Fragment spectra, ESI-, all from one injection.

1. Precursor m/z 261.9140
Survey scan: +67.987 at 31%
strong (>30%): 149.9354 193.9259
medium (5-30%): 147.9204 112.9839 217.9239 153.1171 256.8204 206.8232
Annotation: Likely inorganic or metal-containing ion. Estimated probability 0.80. Observed at 1620 s. Collision energy 21.5.

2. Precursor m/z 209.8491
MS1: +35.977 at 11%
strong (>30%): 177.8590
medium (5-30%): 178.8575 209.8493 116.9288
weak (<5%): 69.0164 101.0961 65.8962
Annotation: Likely inorganic or metal-containing ion. Estimated probability 0.80. Observed at 1619 s. Collision energy 21.5.

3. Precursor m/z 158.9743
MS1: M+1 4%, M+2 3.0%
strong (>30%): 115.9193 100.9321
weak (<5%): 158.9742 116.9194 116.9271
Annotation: Likely inorganic or metal-containing ion. Estimated probability 0.80. Observed at 1619 s. Collision energy 21.5.

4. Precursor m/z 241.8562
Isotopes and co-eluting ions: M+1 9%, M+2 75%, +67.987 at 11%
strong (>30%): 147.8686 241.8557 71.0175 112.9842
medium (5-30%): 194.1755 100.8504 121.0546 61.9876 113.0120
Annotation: Likely inorganic or metal-containing ion. Estimated probability 0.80. Observed at 1619 s. Collision energy 21.5.

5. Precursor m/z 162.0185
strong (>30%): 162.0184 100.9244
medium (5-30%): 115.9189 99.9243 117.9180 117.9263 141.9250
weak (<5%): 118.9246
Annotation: Likely inorganic or metal-containing ion. Estimated probability 0.80. The spectrum may be mixed. Observed at 1619 s. Collision energy 21.5.

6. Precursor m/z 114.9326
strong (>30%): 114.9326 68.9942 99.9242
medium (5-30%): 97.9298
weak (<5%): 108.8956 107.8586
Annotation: Likely inorganic or metal-containing ion. A better scan would help confirm this. Estimated probability 0.78. The spectrum may be mixed. Observed at 1616 s. Collision energy 21.5.

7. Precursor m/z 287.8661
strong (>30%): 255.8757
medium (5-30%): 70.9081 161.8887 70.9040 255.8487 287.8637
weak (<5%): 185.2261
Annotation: Likely inorganic or metal-containing ion. A better scan would help confirm this. Estimated probability 0.78. Observed at 1618 s. Collision energy 21.5.

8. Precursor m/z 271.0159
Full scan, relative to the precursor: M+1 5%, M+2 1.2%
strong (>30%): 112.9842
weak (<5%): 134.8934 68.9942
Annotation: Likely inorganic or metal-containing ion. Estimated probability 0.80. Observed at 1616 s. Collision energy 21.5.

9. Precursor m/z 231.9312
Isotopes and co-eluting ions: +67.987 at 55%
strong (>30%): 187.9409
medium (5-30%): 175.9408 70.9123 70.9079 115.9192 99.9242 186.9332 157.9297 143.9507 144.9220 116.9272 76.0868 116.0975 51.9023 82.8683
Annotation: Likely inorganic or metal-containing ion. Estimated probability 0.80. Observed at 1619 s. Collision energy 21.5.

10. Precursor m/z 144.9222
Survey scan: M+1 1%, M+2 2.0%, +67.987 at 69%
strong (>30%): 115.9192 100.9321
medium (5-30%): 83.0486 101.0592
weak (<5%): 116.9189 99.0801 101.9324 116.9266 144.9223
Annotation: Likely inorganic or metal-containing ion. Estimated probability 0.80. Observed at 1620 s. Collision energy 21.5.

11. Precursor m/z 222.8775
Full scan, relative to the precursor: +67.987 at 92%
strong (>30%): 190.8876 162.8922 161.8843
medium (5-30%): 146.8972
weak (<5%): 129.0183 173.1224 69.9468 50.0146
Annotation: Likely inorganic or metal-containing ion. Estimated probability 0.80. Observed at 1619 s. Collision energy 21.5.

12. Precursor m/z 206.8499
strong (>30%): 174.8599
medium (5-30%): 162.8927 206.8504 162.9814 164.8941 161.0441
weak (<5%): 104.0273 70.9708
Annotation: Likely inorganic or metal-containing ion. Estimated probability 0.80. The spectrum may be mixed. Observed at 1616 s. Collision energy 21.5.

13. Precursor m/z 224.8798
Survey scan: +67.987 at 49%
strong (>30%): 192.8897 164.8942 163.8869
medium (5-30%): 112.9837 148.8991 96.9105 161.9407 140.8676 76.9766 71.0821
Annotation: Likely inorganic or metal-containing ion. Estimated probability 0.80. Observed at 1615 s. Collision energy 21.5.

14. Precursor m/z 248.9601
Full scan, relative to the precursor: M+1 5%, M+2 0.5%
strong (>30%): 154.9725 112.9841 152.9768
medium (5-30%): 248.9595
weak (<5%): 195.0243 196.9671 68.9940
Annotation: Likely inorganic or metal-containing ion. Estimated probability 0.80. Observed at 1617 s. Collision energy 21.5.

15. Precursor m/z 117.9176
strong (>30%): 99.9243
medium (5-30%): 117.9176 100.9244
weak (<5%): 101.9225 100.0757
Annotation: Likely inorganic or metal-containing ion. A better scan would help confirm this. Estimated probability 0.78. The spectrum may be mixed. Observed at 1617 s. Collision energy 21.5.

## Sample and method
Organism: Solanum lycopersicum
Instrument: Thermo Q Exactive Plus Orbitrap
Study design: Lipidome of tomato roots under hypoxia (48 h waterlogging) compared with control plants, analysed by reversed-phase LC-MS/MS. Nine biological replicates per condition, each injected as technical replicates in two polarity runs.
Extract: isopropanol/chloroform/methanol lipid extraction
Strain: Moneymaker
Method: C30 reversed phase, negative mode
Material: roots
Treatment: control (no waterlogging)
Project: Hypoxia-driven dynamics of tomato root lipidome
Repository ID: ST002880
